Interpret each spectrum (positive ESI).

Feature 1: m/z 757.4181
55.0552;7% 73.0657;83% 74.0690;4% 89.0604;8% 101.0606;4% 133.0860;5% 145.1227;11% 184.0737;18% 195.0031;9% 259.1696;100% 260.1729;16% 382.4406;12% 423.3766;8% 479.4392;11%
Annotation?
Fragments with one fitting formula: 145.1227 C8H17O2+, 89.0604 C4H9O2+, 73.0657 C4H9O+. Eluted at 17.3 min.

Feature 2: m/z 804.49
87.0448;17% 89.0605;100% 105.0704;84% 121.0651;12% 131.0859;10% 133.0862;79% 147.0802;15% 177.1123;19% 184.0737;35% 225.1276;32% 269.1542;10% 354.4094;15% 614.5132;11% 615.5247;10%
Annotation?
Fragments with one fitting formula: 133.0862 C6H13O3+, 121.0651 C8H9O+, 105.0704 C8H9+, 89.0605 C4H9O2+, 87.0448 C4H7O2+. Eluted at 17.3 min.

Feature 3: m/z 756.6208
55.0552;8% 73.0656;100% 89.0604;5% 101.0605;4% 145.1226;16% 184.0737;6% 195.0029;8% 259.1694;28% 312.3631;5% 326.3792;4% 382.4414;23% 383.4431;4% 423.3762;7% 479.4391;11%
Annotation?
Fragments with one fitting formula: 145.1226 C8H17O2+, 73.0656 C4H9O+. Eluted at 17.3 min.

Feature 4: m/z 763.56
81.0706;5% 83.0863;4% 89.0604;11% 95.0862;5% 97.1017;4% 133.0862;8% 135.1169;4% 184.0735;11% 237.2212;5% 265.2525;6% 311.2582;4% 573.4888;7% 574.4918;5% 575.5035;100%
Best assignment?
Fragments with one fitting formula: 133.0862 C6H13O3+, 95.0862 C7H11+, 89.0604 C4H9O2+. Eluted at 17.3 min.

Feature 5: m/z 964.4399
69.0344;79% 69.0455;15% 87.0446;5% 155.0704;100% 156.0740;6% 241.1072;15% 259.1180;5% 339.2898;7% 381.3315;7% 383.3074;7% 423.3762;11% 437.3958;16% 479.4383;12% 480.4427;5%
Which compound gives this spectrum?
Fragments with one fitting formula: 69.0455 C3H5N2+, 69.0344 C4H5O+. Eluted at 17.3 min.

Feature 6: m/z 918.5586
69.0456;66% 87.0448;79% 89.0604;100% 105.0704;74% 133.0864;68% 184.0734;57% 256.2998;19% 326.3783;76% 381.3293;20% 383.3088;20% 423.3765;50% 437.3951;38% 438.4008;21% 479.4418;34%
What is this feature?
Fragments with one fitting formula: 133.0864 C6H13O3+, 105.0704 C8H9+, 89.0604 C4H9O2+, 87.0448 C4H7O2+, 69.0456 C3H5N2+. Eluted at 17.3 min.

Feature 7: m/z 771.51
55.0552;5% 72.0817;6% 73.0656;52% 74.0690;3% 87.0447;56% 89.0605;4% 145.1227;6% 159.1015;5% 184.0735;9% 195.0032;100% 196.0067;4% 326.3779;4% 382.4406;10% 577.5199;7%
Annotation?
Fragments with one fitting formula: 145.1227 C8H17O2+, 87.0447 C4H7O2+, 73.0656 C4H9O+, 72.0817 C4H10N+. Eluted at 17.3 min.

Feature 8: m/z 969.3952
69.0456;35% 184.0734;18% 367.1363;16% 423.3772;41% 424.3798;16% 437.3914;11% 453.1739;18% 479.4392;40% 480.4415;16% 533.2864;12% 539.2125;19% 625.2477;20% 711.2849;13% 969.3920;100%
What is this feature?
Fragments with one fitting formula: 69.0456 C3H5N2+. Eluted at 17.3 min.

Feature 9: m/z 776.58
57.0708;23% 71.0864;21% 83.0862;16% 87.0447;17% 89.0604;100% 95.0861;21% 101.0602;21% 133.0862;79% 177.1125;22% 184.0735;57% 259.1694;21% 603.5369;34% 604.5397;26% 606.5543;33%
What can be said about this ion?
Fragments with one fitting formula: 133.0862 C6H13O3+, 101.0602 C5H9O2+, 89.0604 C4H9O2+, 71.0864 C5H11+, 57.0708 C4H9+. Eluted at 17.4 min.

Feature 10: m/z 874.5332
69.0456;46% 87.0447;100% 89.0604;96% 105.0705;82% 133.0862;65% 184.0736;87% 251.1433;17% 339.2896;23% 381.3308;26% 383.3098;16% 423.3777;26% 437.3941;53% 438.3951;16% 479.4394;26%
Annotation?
Fragments with one fitting formula: 133.0862 C6H13O3+, 105.0705 C8H9+, 89.0604 C4H9O2+, 87.0447 C4H7O2+, 69.0456 C3H5N2+. Eluted at 17.4 min.

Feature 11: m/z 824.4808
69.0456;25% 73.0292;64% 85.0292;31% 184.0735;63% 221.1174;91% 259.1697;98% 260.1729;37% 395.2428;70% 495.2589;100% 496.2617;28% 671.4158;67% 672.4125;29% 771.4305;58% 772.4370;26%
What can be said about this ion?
Fragments with one fitting formula: 85.0292 C4H5O2+, 73.0292 C3H5O2+, 69.0456 C3H5N2+. Eluted at 17.4 min.

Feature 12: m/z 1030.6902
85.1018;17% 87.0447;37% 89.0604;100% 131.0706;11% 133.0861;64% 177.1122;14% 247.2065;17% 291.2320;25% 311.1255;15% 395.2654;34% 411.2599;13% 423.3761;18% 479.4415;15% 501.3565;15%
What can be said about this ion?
Fragments with one fitting formula: 133.0861 C6H13O3+, 131.0706 C6H11O3+, 89.0604 C4H9O2+, 87.0447 C4H7O2+, 85.1018 C6H13+. Eluted at 17.5 min.

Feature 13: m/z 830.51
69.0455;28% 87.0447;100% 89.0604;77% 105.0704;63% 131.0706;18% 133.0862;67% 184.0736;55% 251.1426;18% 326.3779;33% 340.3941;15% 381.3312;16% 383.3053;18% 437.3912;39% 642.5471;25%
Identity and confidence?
Fragments with one fitting formula: 133.0862 C6H13O3+, 105.0704 C8H9+, 89.0604 C4H9O2+, 87.0447 C4H7O2+, 69.0455 C3H5N2+. Eluted at 17.5 min.

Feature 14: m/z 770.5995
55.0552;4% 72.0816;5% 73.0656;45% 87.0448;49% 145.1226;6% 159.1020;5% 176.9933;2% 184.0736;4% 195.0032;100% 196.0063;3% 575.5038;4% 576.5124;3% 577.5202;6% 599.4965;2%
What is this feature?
Fragments with one fitting formula: 145.1226 C8H17O2+, 87.0448 C4H7O2+, 73.0656 C4H9O+, 72.0816 C4H10N+. Eluted at 17.5 min.

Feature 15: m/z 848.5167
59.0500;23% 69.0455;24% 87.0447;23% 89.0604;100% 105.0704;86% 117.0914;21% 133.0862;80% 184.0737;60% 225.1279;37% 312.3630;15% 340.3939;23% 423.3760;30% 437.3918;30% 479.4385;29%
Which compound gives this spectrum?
Fragments with one fitting formula: 133.0862 C6H13O3+, 105.0704 C8H9+, 89.0604 C4H9O2+, 87.0447 C4H7O2+, 69.0455 C3H5N2+. Eluted at 17.5 min.

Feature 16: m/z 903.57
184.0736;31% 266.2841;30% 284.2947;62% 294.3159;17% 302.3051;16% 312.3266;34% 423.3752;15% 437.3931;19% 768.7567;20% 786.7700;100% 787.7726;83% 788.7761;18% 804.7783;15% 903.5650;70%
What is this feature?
Not annotated. Eluted at 17.5 min.

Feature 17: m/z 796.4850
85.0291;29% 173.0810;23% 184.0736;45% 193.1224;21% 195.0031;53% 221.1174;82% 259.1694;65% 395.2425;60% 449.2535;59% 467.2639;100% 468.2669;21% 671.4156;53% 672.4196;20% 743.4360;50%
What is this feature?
Fragments with one fitting formula: 85.0291 C4H5O2+. Eluted at 17.5 min.

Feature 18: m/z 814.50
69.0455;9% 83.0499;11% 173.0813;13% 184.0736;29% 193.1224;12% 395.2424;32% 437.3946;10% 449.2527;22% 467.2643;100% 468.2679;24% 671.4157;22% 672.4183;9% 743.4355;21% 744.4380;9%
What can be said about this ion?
Fragments with one fitting formula: 83.0499 C5H7O+, 69.0455 C3H5N2+. Eluted at 17.5 min.

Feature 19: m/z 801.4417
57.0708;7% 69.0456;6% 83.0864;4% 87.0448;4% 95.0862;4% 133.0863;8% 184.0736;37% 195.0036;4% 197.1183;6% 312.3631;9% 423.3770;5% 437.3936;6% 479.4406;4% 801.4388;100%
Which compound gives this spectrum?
Fragments with one fitting formula: 133.0863 C6H13O3+, 95.0862 C7H11+, 83.0864 C6H11+, 69.0456 C3H5N2+, 57.0708 C4H9+. Eluted at 17.5 min.

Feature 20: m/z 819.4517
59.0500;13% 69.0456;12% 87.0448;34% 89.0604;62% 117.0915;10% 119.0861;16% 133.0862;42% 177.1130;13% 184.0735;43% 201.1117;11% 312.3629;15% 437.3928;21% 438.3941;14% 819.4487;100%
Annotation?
Fragments with one fitting formula: 133.0862 C6H13O3+, 119.0861 C9H11+, 89.0604 C4H9O2+, 87.0448 C4H7O2+, 59.0500 C3H7O+. Eluted at 17.6 min.

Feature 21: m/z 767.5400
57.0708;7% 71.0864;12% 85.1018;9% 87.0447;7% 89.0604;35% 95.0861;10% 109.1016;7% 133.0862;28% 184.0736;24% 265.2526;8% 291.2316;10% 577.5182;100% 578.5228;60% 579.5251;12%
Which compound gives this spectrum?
Fragments with one fitting formula: 133.0862 C6H13O3+, 95.0861 C7H11+, 89.0604 C4H9O2+, 85.1018 C6H13+, 71.0864 C5H11+. Eluted at 17.6 min.

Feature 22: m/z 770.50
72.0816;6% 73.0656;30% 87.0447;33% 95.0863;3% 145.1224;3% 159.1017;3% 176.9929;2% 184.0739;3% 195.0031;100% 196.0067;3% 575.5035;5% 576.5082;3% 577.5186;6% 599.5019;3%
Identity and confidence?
Fragments with one fitting formula: 87.0447 C4H7O2+, 73.0656 C4H9O+, 72.0816 C4H10N+. Eluted at 17.6 min.

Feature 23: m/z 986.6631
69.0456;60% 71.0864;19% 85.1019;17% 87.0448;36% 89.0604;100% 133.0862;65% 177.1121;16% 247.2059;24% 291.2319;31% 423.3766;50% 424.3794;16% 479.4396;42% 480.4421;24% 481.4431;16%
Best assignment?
Fragments with one fitting formula: 133.0862 C6H13O3+, 89.0604 C4H9O2+, 87.0448 C4H7O2+, 71.0864 C5H11+, 69.0456 C3H5N2+. Eluted at 17.6 min.

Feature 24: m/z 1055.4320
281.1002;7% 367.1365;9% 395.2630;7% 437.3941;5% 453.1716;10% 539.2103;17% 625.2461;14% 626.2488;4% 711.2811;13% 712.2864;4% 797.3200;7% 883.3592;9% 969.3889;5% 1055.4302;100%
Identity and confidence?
Not annotated. Eluted at 17.6 min.

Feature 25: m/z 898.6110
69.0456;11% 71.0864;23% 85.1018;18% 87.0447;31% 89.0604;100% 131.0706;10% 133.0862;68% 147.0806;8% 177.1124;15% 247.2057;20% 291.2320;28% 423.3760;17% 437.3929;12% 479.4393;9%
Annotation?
Fragments with one fitting formula: 133.0862 C6H13O3+, 89.0604 C4H9O2+, 87.0447 C4H7O2+, 85.1018 C6H13+, 71.0864 C5H11+. Eluted at 17.6 min.

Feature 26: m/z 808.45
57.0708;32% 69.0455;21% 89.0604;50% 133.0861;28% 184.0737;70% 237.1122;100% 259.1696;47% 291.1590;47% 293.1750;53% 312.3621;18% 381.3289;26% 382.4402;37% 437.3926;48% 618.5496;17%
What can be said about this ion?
Fragments with one fitting formula: 133.0861 C6H13O3+, 89.0604 C4H9O2+, 69.0455 C3H5N2+, 57.0708 C4H9+. Eluted at 17.7 min.

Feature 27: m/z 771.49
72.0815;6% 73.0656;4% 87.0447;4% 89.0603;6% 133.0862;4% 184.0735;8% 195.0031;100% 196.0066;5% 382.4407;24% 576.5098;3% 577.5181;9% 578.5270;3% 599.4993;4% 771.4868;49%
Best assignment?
Fragments with one fitting formula: 89.0603 C4H9O2+, 72.0815 C4H10N+. Eluted at 17.7 min.

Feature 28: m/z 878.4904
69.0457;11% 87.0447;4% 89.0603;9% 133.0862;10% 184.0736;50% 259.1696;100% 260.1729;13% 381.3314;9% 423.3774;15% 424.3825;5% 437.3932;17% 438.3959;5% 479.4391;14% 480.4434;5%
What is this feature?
Fragments with one fitting formula: 133.0862 C6H13O3+, 89.0603 C4H9O2+. Eluted at 17.7 min.

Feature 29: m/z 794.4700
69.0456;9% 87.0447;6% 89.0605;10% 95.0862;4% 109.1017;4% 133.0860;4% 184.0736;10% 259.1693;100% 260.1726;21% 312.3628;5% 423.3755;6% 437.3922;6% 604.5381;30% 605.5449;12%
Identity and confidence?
Fragments with one fitting formula: 89.0605 C4H9O2+, 87.0447 C4H7O2+, 69.0456 C3H5N2+. Eluted at 17.7 min.

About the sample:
Sample origin: Nostoc punctiforme
MS platform: Q Exactive
Preparation in this study: Colonies and surrounding agar extracted; analysed by UPLC-MS on a Q Exactive.
Genotype: pks2 knockout
Strain: ATCC 29133 (PCC 73102)
Dataset: Nostoc punctiforme ATCC 29133
